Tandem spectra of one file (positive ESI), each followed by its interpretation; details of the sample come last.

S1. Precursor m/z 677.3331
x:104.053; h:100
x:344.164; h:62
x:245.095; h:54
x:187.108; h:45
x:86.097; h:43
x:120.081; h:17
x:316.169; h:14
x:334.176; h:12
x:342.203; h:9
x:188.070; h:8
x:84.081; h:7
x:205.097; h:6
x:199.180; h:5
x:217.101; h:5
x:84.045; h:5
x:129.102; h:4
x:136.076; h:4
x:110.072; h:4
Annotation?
Fragments with one fitting formula: 120.081 C8H10N+, 86.097 C5H12N+, 84.081 C5H10N+. No confident formula. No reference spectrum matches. RT 6.0 min.

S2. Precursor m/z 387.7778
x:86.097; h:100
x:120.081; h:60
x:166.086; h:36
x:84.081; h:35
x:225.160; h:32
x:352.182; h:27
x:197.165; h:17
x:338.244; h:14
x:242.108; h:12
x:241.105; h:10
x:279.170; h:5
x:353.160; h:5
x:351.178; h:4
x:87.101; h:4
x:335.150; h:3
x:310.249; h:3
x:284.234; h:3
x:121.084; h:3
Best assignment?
Fragments with one fitting formula: 120.081 C8H10N+, 86.097 C5H12N+, 84.081 C5H10N+. No confident formula. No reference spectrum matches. RT 6.0 min.

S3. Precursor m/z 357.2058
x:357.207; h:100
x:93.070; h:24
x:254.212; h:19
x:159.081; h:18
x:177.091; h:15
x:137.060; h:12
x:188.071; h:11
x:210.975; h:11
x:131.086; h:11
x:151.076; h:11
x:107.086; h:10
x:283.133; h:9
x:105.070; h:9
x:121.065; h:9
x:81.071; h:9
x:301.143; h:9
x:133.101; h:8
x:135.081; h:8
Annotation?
Neutral losses: C4H8 to 301.143. Fragments with one fitting formula: 135.081 C9H11O+, 133.101 C10H13+, 131.086 C10H11+, 121.065 C8H9O+, 107.086 C8H11+, 105.070 C8H9+, 93.070 C7H9+, 81.071 C6H9+. No confident formula. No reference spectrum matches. RT 6.0 min.

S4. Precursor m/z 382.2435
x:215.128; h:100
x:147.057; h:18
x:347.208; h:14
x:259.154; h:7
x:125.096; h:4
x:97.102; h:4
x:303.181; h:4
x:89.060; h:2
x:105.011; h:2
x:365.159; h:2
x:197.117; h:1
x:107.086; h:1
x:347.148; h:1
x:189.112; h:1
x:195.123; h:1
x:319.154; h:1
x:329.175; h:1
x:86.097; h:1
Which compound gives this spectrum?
Likely formula C17H32O8 ([M+NH4]+, ion C17H36NO8+). Some main peaks are unassigned, so the spectrum may be mixed. RT 6.2 min.

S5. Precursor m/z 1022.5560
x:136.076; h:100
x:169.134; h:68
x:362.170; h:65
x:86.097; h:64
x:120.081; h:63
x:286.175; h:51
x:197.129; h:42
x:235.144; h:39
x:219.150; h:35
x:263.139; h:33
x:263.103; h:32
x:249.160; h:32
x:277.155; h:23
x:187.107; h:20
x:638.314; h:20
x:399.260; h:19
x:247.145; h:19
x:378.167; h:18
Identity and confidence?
Fragments with one fitting formula: 136.076 C8H10NO+, 120.081 C8H10N+, 86.097 C5H12N+. No confident formula. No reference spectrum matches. RT 6.3 min.

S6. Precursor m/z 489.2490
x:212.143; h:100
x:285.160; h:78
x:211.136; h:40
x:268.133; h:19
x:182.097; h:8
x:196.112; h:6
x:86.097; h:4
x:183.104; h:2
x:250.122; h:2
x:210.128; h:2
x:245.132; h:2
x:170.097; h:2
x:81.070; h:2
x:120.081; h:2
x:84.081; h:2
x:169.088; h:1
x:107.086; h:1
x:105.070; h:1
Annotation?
Tentative formulas, best first: C28H33N4O4+ 0.46. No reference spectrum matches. RT 6.5 min.

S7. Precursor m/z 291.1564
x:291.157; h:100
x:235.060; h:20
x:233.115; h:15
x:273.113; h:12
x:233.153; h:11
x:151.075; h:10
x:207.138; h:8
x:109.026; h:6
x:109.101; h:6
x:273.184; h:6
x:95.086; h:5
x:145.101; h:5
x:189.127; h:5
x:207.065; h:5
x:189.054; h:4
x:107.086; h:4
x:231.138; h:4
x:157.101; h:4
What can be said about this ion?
Likely formula C15H24O4 ([M+Na]+, ion C15H24NaO4+). This scan alone may not settle the call. RT 6.6 min.
Annotated peaks: 291.157 C15H24NaO4+ precursor; 233.153 C15H21O2+; 233.115 C12H18NaO3+; 231.138 C15H19O2+; 207.138 C13H19O2+; 189.127 C13H17O+; 157.101 C12H13+; 151.075 C9H11O2+; 145.101 C11H13+; 109.101 C8H13+; 109.026 C4H6NaO2+; 107.086 C8H11+; 95.086 C7H11+

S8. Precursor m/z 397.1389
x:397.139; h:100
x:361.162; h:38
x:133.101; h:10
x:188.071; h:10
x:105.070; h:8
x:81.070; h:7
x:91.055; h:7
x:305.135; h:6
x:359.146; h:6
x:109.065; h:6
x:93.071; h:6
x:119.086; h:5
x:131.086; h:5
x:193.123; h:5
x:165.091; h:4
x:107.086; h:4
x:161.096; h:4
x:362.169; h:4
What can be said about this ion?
Best ion formula, uncertain: C18H27ClNaO6+. RT 6.7 min.
Annotated peaks: 397.139 C18H27ClNaO6+ precursor; 362.169 C18H27NaO6+•; 361.162 C18H26NaO6+; 305.135 C15H22NaO5+; 193.123 C12H17O2+; 165.091 C10H13O2+; 161.096 C11H13O+; 133.101 C10H13+; 131.086 C10H11+; 119.086 C9H11+; 109.065 C7H9O+; 107.086 C8H11+; 105.070 C8H9+; 93.071 C7H9+; 91.055 C7H7+; 81.070 C6H9+

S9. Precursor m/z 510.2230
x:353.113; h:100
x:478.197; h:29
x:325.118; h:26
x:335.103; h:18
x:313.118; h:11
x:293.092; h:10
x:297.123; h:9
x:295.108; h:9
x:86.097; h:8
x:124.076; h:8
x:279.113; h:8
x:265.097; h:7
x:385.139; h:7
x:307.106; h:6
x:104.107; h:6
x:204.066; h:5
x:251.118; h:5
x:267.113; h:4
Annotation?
Neutral losses: CH4O to 478.197. Fragments with one fitting formula: 124.076 C7H10NO+, 104.107 C5H14NO+, 86.097 C5H12N+. Tentative formulas, best first: C27H32N3O7+ 0.30. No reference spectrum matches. RT 6.8 min.

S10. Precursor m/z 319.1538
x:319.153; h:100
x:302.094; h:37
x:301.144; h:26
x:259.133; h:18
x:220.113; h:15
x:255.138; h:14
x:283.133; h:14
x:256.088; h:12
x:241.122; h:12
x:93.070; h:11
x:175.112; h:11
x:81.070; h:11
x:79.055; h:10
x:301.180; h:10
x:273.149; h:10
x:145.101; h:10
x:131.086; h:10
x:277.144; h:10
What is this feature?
The ion is C18H23O5+. RT 6.9 min.
Annotated peaks: 319.153 C18H23O5+ precursor; 301.144 C18H21O4+; 283.133 C18H19O3+; 277.144 C16H21O4+; 273.149 C17H21O3+; 259.133 C16H19O3+; 255.138 C17H19O2+; 241.122 C16H17O2+; 175.112 C12H15O+; 145.101 C11H13+; 131.086 C10H11+; 93.070 C7H9+; 81.070 C6H9+; 79.055 C6H7+

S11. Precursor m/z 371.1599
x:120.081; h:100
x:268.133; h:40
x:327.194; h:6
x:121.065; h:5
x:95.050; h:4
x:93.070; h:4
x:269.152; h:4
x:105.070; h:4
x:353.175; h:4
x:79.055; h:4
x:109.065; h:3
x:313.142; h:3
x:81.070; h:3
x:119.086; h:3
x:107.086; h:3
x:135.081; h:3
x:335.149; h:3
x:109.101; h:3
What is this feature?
Likely formula C20H22N2O5 ([M+H]+, ion C20H23N2O5+). RT 7.0 min.
Annotated peaks: 268.133 C17H18NO2+; 121.065 C8H9O+; 120.081 C8H10N+

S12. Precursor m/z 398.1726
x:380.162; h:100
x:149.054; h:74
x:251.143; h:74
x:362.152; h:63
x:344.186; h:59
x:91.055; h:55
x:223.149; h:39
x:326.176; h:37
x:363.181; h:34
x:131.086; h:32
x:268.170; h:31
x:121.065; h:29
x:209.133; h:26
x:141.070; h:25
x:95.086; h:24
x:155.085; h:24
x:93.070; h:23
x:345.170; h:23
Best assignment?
Likely formula C20H28ClNO5 ([M+H]+, ion C20H29ClNO5+). RT 7.3 min.
Annotated peaks: 380.162 C20H27ClNO4+; 362.152 C20H25ClNO3+; 345.170 C17H28ClNO4+•; 344.186 C20H26NO4+; 326.176 C20H24NO3+; 268.170 C18H22NO+; 251.143 C18H19O+; 223.149 C17H19+; 209.133 C16H17+; 155.085 C12H11+; 141.070 C11H9+; 131.086 C10H11+; 121.065 C8H9O+; 95.086 C7H11+; 93.070 C7H9+; 91.055 C7H7+

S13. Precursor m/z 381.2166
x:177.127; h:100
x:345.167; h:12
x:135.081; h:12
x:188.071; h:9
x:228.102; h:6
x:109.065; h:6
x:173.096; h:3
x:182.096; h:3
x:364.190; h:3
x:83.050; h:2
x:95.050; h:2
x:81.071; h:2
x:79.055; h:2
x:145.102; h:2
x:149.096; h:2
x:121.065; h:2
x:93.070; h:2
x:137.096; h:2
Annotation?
Likely formula C23H28N2O3 ([M+H]+, ion C23H29N2O3+). RT 8.1 min.
Annotated peaks: 228.102 C14H14NO2+; 188.071 C11H10NO2+; 177.127 C12H17O+; 135.081 C9H11O+; 109.065 C7H9O+

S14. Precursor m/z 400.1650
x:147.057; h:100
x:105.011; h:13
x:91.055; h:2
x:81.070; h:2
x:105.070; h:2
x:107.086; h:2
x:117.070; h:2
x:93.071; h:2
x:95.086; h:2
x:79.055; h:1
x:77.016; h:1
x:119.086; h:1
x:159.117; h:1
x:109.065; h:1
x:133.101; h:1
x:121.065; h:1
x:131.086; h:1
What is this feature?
Tentative formulas, best first: C15H32NO7P2+ 0.86. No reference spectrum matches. RT 8.3 min.

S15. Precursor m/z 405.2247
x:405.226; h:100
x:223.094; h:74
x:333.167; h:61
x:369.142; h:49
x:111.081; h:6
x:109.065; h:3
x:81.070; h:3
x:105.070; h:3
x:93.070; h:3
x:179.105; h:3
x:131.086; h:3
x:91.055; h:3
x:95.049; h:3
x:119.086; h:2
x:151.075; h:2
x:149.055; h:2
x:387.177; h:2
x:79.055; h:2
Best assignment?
Likely formula C21H34O6 ([M+Na]+, ion C21H34NaO6+). RT 8.3 min.
Annotated peaks: 405.226 C21H34NaO6+ precursor; 333.167 C17H26NaO5+; 223.094 C10H16NaO4+; 111.081 C7H11O+; 109.065 C7H9O+; 105.070 C8H9+; 81.070 C6H9+

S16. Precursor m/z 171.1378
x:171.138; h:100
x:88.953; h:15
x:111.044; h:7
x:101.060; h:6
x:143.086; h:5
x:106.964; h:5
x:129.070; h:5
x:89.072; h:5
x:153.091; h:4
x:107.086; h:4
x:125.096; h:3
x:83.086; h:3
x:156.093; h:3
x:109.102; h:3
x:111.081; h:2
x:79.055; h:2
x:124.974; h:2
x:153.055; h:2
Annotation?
Likely formula C10H18O2 ([M+H]+, ion C10H19O2+). RT 8.6 min.

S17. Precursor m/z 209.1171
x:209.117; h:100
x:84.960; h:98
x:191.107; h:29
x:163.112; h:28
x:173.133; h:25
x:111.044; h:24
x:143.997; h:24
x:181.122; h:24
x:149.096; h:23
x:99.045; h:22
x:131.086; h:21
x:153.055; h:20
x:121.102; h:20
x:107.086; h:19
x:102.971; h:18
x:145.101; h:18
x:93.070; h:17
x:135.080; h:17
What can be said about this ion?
The ion is C12H17O3+. RT 9.2 min.
Annotated peaks: 209.117 C12H17O3+ precursor; 191.107 C12H15O2+; 181.122 C11H17O2+; 163.112 C11H15O+; 153.055 C8H9O3+; 149.096 C10H13O+; 145.101 C11H13+; 135.080 C9H11O+; 131.086 C10H11+; 121.102 C9H13+; 111.044 C6H7O2+; 107.086 C8H11+; 99.045 C5H7O2+; 93.070 C7H9+

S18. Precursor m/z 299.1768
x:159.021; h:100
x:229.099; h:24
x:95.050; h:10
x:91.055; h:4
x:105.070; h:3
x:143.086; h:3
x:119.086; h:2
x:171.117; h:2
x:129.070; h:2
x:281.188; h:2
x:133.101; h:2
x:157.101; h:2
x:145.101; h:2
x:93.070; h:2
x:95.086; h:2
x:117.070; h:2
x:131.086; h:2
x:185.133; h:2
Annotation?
Tentative formulas, best first: C16H28O3P+ 0.72. Top candidate: [M+H]+ of C16H27O3P. If C16H28O3P+: fragments: 229.099 C11H18O3P+, 159.021 C6H8O3P+. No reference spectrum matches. RT 9.2 min.

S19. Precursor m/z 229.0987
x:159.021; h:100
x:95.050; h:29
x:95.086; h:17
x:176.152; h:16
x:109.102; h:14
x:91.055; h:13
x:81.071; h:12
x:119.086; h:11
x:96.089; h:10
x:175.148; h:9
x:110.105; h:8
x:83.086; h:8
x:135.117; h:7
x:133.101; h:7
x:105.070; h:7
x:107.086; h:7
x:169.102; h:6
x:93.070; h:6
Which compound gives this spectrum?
Fragments with one fitting formula: 135.117 C10H15+, 133.101 C10H13+, 119.086 C9H11+, 109.102 C8H13+, 107.086 C8H11+, 105.070 C8H9+, 95.086 C7H11+, 95.050 C6H7O+, 93.070 C7H9+, 91.055 C7H7+, 83.086 C6H11+, 81.071 C6H9+. No confident formula. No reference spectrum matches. RT 9.3 min.

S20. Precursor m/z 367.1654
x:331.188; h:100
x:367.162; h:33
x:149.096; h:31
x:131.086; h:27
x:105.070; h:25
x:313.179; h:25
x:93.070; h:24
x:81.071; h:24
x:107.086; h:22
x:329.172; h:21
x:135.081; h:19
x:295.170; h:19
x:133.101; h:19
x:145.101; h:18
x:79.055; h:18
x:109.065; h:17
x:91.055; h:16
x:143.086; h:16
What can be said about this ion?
Fragments with one fitting formula: 149.096 C10H13O+, 145.101 C11H13+, 143.086 C11H11+, 135.081 C9H11O+, 133.101 C10H13+, 131.086 C10H11+, 109.065 C7H9O+, 107.086 C8H11+, 105.070 C8H9+, 93.070 C7H9+, 91.055 C7H7+, 81.071 C6H9+, 79.055 C6H7+. No confident formula. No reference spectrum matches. RT 9.3 min.

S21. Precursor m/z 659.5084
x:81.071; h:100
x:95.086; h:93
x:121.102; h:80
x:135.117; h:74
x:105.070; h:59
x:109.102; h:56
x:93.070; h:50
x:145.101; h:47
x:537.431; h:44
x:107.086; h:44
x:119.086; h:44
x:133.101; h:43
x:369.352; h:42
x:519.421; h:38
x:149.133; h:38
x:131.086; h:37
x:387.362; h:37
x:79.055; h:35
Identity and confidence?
Fragments with one fitting formula: 149.133 C11H17+, 145.101 C11H13+, 135.117 C10H15+, 133.101 C10H13+, 131.086 C10H11+, 121.102 C9H13+, 119.086 C9H11+, 109.102 C8H13+, 107.086 C8H11+, 105.070 C8H9+, 95.086 C7H11+, 93.070 C7H9+, 81.071 C6H9+, 79.055 C6H7+. No confident formula. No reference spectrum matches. RT 9.3 min.

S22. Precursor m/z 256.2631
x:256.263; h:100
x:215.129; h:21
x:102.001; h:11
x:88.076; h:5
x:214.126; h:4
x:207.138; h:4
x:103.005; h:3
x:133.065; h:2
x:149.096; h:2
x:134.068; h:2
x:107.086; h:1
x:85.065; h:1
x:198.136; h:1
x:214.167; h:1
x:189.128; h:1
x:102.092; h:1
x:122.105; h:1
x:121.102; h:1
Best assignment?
Best ion formula, uncertain: C16H34NO+. This spectrum alone may not be enough to confirm it. RT 9.4 min.

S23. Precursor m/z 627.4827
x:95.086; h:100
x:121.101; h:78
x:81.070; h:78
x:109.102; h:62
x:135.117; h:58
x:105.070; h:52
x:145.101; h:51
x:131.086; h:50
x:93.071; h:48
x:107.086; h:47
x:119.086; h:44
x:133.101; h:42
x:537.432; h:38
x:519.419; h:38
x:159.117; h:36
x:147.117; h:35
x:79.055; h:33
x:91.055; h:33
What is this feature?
Likely formula C36H66O8 ([M+H]+, ion C36H67O8+). RT 9.4 min.
Annotated peaks: 537.432 C36H57O3+; 159.117 C12H15+; 147.117 C11H15+; 145.101 C11H13+; 135.117 C10H15+; 133.101 C10H13+; 131.086 C10H11+; 121.101 C9H13+; 119.086 C9H11+; 109.102 C8H13+; 107.086 C8H11+; 105.070 C8H9+; 95.086 C7H11+; 93.071 C7H9+; 91.055 C7H7+; 81.070 C6H9+; 79.055 C6H7+

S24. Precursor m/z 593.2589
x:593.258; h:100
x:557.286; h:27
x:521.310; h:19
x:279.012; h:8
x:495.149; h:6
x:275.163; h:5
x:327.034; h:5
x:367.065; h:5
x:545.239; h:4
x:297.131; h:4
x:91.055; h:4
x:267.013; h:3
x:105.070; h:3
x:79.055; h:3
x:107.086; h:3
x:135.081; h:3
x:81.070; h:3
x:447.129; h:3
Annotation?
Best ion formula, uncertain: C30H41O12+. RT 9.5 min.

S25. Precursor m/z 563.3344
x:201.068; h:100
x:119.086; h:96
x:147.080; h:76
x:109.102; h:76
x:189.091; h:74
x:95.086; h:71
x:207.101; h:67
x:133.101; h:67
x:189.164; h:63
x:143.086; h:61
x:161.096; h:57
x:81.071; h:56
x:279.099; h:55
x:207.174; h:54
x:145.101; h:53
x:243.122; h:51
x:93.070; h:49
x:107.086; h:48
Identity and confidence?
Fragments with one fitting formula: 145.101 C11H13+, 143.086 C11H11+, 133.101 C10H13+, 119.086 C9H11+, 109.102 C8H13+, 107.086 C8H11+, 95.086 C7H11+, 93.070 C7H9+, 81.071 C6H9+. Tentative formulas, best first: C33H48NaO6+ 0.11. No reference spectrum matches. RT 9.7 min.

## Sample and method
Study organism: Lingulodinium
Instrument: Q Exactive
Sample metadata: setting: coastal pier, red tide bloom; material: seawater dissolved organic matter (PPL extracted); method: positive mode
Title: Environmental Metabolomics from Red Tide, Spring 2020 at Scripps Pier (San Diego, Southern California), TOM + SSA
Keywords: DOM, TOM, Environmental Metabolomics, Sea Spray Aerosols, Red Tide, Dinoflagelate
